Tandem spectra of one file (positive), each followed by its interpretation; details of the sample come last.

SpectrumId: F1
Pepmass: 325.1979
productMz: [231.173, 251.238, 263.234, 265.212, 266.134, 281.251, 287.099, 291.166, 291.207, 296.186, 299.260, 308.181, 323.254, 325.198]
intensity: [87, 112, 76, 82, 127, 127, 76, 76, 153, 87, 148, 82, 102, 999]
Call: Ion formula C16H30NaO5+; adduct and structure open. Another ion of the same compound would help confirm this. Elutes at 404 s.

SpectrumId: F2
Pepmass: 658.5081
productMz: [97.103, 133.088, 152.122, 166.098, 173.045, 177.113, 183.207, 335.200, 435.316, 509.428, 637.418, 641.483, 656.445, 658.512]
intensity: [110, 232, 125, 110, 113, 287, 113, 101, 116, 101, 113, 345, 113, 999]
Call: Ion formula probably C33H72NO11+. Elutes at 415 s.

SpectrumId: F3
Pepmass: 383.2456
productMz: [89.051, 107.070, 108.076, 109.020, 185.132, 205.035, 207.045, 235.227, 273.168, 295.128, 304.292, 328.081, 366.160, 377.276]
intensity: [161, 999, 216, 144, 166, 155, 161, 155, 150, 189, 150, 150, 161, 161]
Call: Ion formula C18H39O6S+; adduct and structure open. A better scan would help confirm this. Much of the strong signal is not assigned to this ion. Elutes at 411 s.

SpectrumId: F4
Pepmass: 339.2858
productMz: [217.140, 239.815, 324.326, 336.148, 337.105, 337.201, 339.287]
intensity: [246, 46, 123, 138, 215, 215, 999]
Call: Ion formula C19H40NaO3+; adduct and structure open. Another ion of the same compound would help confirm this. Elutes at 465 s.

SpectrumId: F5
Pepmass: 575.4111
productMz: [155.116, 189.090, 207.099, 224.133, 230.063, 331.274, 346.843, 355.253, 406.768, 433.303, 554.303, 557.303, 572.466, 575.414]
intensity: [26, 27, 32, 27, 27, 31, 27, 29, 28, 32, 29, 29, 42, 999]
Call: Ion formula C29H60NaO9+; adduct and structure open. Another ion of the same compound would help confirm this. Elutes at 403 s.

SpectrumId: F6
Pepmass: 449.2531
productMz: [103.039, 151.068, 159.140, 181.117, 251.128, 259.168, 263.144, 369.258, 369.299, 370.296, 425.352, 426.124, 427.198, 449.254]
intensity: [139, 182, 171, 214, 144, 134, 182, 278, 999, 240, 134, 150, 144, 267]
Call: Ion formula C20H42NaO7S+; adduct and structure open. A better scan would help confirm this. Elutes at 424 s.

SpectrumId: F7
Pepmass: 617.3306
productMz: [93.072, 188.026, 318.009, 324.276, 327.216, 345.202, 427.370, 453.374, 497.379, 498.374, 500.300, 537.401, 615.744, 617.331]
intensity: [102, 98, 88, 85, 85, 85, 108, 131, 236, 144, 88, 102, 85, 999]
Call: No confident formula. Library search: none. Elutes at 467 s.

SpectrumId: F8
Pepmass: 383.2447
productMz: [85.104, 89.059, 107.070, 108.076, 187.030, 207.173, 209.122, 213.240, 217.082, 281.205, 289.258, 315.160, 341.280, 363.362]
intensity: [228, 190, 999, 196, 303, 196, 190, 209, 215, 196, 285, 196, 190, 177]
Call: Ion formula C18H39O6S+; adduct and structure open. A better scan would help confirm this. Much of the strong signal is not assigned to this ion. Elutes at 415 s.

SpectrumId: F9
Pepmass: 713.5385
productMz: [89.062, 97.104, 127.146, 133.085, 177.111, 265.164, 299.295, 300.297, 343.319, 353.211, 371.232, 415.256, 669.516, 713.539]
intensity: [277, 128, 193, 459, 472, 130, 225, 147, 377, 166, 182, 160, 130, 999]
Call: Ion formula probably C37H77O12+. Likely class: Organooxygen compounds. Elutes at 453 s.
Chance of each structure for C37H76O12 [M+H]+: 29% CCCCCCCCCCCCCCCOCCOCCOCCOCCOCCOCCOCCOCCOCCOCCOCCO; 71% not listed
Peaks: 133.085 C6H13O3+; 177.111 C8H17O4+; 265.164 C12H25O6+; 299.295 C19H39O2+; 343.319 C21H43O3+; 353.211 C23H29O3+; 415.256 C18H39O10+; 669.516 C35H73O11+ loss of C2H4O; 713.539 C37H77O12+ precursor

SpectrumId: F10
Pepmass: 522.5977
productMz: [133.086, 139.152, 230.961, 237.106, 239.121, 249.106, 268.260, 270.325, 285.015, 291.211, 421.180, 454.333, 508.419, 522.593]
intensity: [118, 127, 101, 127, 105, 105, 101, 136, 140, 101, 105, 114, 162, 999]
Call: Ion formula probably C36H76N+. Much of the strong signal is not assigned to this ion. Elutes at 467 s.

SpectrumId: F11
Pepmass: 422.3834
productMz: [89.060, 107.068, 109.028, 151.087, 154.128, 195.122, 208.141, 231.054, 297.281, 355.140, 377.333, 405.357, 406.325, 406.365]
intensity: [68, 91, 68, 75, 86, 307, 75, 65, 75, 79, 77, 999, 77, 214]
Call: Ion formula probably C23H52NO5+. A better scan would help confirm this. Elutes at 462 s.
Chance of each structure for C23H48O5 [M+NH4]+: 29% 2-[2-[2-(2-pentadecoxyethoxy)ethoxy]ethoxy]ethanol, CCCCCCCCCCCCCCCOCCOCCOCCOCCO; 71% not listed
Peaks: 195.122 C8H19O5+; 405.357 C23H49O5+ loss of NH3

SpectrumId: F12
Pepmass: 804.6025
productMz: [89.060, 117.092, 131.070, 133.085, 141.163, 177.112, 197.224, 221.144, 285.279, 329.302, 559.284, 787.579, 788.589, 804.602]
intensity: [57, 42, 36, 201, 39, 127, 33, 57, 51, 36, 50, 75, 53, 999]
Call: Ion formula probably C40H86NO14+. Another ion of the same compound would help confirm this. Elutes at 431 s.
Peaks: 89.060 C4H9O2+; 117.092 C6H13O2+; 131.070 C6H11O3+; 133.085 C6H13O3+; 141.163 C10H21+; 177.112 C8H17O4+; 285.279 C18H37O2+; 329.302 C20H41O3+; 787.579 C40H83O14+ loss of NH3; 804.602 C40H86NO14+ precursor

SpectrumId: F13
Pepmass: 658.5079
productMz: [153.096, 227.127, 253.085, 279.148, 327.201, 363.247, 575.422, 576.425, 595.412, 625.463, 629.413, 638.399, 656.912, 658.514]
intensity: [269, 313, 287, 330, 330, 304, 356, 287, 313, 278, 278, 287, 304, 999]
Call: Ion formula probably C33H72NO11+. A better scan would help confirm this. Elutes at 411 s.

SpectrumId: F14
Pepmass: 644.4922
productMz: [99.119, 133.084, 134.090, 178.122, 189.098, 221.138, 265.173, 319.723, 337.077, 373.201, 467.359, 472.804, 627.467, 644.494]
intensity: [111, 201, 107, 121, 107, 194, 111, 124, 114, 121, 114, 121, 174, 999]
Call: Ion formula probably C32H70NO11+. A better scan would help confirm this. Elutes at 397 s.

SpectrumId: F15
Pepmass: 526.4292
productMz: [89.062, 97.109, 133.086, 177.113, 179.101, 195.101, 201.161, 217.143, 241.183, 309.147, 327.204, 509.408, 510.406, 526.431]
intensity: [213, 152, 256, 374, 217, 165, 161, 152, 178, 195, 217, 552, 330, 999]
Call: Ion formula probably C27H60NO8+. Likely class: Organooxygen compounds. A better scan would help confirm this. Elutes at 406 s.
Peaks: 195.101 C11H15O3+; 217.143 C11H21O4+; 327.204 C14H31O8+; 509.408 C27H57O8+ loss of NH3; 510.406 C26H56NO8+ loss of CH4; 526.431 C27H60NO8+ precursor

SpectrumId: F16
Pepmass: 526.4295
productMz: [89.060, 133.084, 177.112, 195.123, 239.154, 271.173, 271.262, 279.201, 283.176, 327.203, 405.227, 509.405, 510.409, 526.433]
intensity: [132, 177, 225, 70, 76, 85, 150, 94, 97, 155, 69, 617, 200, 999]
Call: Ion C27H60NO8+, likely [M+NH4]+ of C27H56O8; structure open. Likely class: Organooxygen compounds. A better scan would help confirm this. Elutes at 418 s.
Chance of each structure for C27H56O8 [M+NH4]+: 18% CCCCCCCCCCCCCOCCOCCOCCOCCOCCOCCOCCO; 13% CC(C)CCCCCCCCCCOCCOCCOCCOCCOCCOCCOCCO; 69% not listed
Peaks: 195.123 C8H19O5+; 271.262 C17H35O2+; 283.176 C12H27O7+; 327.203 C14H31O8+; 509.405 C27H57O8+ loss of NH3; 526.433 C27H60NO8+ precursor

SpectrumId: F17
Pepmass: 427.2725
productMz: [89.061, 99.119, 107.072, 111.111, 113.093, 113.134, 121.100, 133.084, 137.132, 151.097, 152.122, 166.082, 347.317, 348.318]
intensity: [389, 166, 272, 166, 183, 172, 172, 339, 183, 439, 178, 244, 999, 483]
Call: [M+H]+ of C20H42O7S; probably 2-[2-(2-tetradecoxyethoxy)ethoxy]ethyl hydrogen sulfate, CCCCCCCCCCCCCCOCCOCCOCCOS(=O)(=O)O or a near isomer. Elutes at 420 s.

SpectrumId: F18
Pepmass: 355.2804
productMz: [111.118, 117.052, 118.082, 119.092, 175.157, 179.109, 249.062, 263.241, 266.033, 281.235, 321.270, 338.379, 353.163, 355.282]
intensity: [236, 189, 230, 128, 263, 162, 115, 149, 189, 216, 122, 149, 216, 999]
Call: Ion formula probably C21H39O4+. A better scan would help confirm this. Elutes at 417 s.

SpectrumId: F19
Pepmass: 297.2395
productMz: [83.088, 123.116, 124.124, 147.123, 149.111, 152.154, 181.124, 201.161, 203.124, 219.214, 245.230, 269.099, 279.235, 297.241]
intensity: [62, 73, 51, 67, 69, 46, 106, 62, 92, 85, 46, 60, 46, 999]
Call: Ion formula probably C18H33O3+. A better scan would help confirm this. Elutes at 402 s.

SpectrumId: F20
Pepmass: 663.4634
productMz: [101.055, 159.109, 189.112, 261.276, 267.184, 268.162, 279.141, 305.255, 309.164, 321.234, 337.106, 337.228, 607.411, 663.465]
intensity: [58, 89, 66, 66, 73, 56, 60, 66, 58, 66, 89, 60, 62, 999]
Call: Ion formula probably C33H68NaO11+. Another ion of the same compound would help confirm this. Elutes at 406 s.

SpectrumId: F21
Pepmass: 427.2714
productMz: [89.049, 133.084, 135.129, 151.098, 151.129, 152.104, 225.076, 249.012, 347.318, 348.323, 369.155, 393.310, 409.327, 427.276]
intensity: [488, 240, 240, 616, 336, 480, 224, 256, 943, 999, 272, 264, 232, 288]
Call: Ion formula C20H43O7S+; adduct and structure open. A better scan would help confirm this. Much of the strong signal is not assigned to this ion. Elutes at 424 s.

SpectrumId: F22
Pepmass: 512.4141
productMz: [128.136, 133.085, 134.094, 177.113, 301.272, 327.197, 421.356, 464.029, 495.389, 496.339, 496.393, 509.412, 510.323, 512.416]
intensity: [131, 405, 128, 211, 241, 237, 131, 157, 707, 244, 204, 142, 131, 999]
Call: Ion formula probably C26H58NO8+. Elutes at 400 s.

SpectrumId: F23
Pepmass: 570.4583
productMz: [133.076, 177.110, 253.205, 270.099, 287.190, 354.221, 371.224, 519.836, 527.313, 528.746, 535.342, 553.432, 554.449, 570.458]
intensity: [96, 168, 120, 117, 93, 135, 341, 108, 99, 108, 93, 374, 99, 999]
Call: Ion formula probably C29H64NO9+. A better scan would help confirm this. Elutes at 410 s.

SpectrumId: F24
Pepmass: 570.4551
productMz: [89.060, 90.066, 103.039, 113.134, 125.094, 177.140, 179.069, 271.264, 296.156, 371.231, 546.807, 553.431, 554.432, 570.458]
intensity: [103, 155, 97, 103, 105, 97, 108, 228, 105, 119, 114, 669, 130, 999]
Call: Ion C29H64NO9+, likely [M+NH4]+ of C29H60O9; structure open. Likely class: Organooxygen compounds. A better scan would help confirm this. Elutes at 417 s.
Chance of each structure for C29H60O9 [M+NH4]+: 27% CCCCCCCCCCCCCOCCOCCOCCOCCOCCOCCOCCOCCO; 6% CC(C)CCCCCCCCCCOCCOCCOCCOCCOCCOCCOCCOCCO; 67% not listed
Peaks: 89.060 C4H9O2+; 103.039 C4H7O3+; 113.134 C8H17+; 179.069 C10H11O3+; 271.264 C17H35O2+; 371.231 C16H35O9+; 553.431 C29H61O9+ loss of NH3; 570.458 C29H64NO9+ precursor

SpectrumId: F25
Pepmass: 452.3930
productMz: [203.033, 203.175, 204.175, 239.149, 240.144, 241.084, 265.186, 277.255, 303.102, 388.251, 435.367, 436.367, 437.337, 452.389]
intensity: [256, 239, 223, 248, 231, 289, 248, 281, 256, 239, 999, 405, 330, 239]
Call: Ion formula C24H54NO6+; adduct and structure open. A better scan would help confirm this. Elutes at 444 s.

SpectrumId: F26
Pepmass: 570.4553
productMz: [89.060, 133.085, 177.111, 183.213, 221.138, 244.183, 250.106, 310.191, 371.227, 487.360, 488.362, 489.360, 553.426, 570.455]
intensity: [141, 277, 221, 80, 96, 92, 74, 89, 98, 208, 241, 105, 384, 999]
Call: Ion formula C29H64NO9+; adduct and structure open. A better scan would help confirm this. Elutes at 404 s.

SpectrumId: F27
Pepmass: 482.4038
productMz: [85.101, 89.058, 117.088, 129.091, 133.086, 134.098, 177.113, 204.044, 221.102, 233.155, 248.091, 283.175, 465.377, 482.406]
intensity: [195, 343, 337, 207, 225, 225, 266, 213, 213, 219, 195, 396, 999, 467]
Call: Ion formula C25H56NO7+; adduct and structure open. A better scan would help confirm this. Elutes at 408 s.

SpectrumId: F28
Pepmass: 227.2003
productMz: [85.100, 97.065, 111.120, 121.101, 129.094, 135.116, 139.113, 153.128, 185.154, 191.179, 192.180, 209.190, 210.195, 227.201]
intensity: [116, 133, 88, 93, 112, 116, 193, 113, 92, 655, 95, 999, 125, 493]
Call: [M+H]+ of C14H26O2; a weak lead is delta-Tetradecalactone, CCCCCCCCCC1CCCC(=O)O1 or something close to it. Elutes at 392 s.
Chance of each structure for C14H26O2 [M+H]+: 36% delta-Tetradecalactone, CCCCCCCCCC1CCCC(=O)O1; 7% gamma-Tetradecalactone, CCCCCCCCCCC1CCC(=O)O1; 4% 8-heptyloxocan-2-one, CCCCCCCC1CCCCCC(=O)O1; 53% not listed
Peaks: 85.100 C6H13+; 97.065 C6H9O+; 121.101 C9H13+; 139.113 C9H15O+ loss of C5H12O; 153.128 C10H17O+ loss of C4H10O; 185.154 C11H21O2+ loss of C3H6; 191.179 C14H23+ loss of 2 H2O; 209.190 C14H25O+ loss of H2O; 227.201 C14H27O2+ precursor

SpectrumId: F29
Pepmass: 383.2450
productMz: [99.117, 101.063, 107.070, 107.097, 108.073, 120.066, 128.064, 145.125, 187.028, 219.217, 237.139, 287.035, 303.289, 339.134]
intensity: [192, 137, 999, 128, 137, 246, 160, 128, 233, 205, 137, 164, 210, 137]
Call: Ion formula C18H39O6S+; adduct and structure open. A better scan would help confirm this. Elutes at 412 s.

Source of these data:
Sample origin: Homo sapiens
Acquired on: maXis
Study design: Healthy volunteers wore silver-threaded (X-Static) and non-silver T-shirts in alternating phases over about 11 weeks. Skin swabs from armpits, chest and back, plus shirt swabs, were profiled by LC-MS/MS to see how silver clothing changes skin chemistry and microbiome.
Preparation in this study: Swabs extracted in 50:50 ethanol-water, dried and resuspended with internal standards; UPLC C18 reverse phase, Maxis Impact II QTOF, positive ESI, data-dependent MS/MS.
Clinical group: healthy
Method: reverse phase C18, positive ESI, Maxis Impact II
Material: skin swab, armpit
Time: Week 9
Project: Lululemon clothes study
